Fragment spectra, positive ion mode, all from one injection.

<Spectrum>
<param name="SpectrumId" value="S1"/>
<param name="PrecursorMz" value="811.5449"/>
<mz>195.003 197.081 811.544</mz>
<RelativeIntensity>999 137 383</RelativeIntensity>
<annotation>"C3H9NaO6P+" "C10H13O4+" "C43H81NaO10P+ precursor"</annotation>
</Spectrum>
Tentative composition C43H81NaO10P+. Elutes at 1399 s.

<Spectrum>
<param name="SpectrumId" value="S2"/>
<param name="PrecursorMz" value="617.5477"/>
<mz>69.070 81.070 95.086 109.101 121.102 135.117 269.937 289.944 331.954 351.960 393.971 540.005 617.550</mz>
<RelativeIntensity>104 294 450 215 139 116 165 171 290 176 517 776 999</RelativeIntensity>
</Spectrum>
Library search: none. Formula: undetermined. Low-mass fragments fit 135.117 C10H15+, 109.101 C8H13+, 95.086 C7H11+, 81.070 C6H9+, 69.070 C5H9+. Elutes at 1405 s.

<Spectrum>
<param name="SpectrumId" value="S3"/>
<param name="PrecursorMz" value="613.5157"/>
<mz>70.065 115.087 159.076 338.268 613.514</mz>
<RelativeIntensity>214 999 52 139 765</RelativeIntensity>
<annotation>"C4H8N+" "C5H11N2O+" "C6H11N2O3+" "C20H36NO3+" "C35H69N2O6+ precursor"</annotation>
</Spectrum>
Ion C35H69N2O6+, likely [M+H]+ of C35H68N2O6; structure open. Likely class: Carboxylic acids and derivatives. This scan alone may not settle the call. Elutes at 1409 s.
Ranked candidates for C35H68N2O6 [M+H]+: CCCCCCCCCCCCCC(O)CC(=O)OC(CCCCCCCCCCC)CC(=O)NC(CCCN)C(=O)O (in silico): 0.10; CC(C)CCCCCCCCCCC(O)CC(=O)OC(CCCCCCCCC(C)C)CC(=O)NC(CCCN)C(=O)O (in silico): 0.05; other: 0.85

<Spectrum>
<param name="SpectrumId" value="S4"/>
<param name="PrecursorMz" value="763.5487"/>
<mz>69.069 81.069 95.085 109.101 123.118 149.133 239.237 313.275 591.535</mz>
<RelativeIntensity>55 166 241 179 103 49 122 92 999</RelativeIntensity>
<annotation>"C5H9+" "C6H9+" "C7H11+" "C8H13+" "C9H15+" "C11H17+" "C16H31O+" "C19H37O3+" "C38H71O4+"</annotation>
</Spectrum>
Ion C41H80O10P+, likely [M+H]+ of C41H79O10P; structure open. Elutes at 1417 s.

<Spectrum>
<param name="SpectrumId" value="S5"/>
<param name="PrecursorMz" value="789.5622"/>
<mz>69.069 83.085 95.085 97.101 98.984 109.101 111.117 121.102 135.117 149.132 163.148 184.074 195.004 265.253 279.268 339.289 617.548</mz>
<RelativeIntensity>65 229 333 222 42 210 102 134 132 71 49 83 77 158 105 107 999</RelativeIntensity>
<annotation>"C5H9+" "C6H11+" "C7H11+" "C7H13+" "H4O4P+" "C8H13+" "C8H15+" "C9H13+" "C10H15+" "C11H17+" "C12H19+" "" "" "C18H33O+" "C19H35O+" "C21H39O3+" ""</annotation>
</Spectrum>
The ion is C43H82O10P+. Likely class: Glycerophospholipids. Elutes at 1429 s.

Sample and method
Species: Halomonas
Mass spectrometer: impact II
Run details: extract: Wet; strain: Cn-5-12; medium: agar
Study: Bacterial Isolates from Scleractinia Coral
